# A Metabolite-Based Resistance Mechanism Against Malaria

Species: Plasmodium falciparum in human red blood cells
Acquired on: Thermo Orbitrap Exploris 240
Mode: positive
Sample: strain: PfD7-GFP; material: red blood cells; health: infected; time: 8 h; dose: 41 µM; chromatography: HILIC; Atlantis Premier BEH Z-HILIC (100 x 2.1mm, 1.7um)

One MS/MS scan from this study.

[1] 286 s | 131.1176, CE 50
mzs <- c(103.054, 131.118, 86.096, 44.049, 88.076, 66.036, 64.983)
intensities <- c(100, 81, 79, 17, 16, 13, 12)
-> Ion C6H15N2O+, likely [M+H]+ of C6H14N2O; structure open. The spectrum may be mixed.
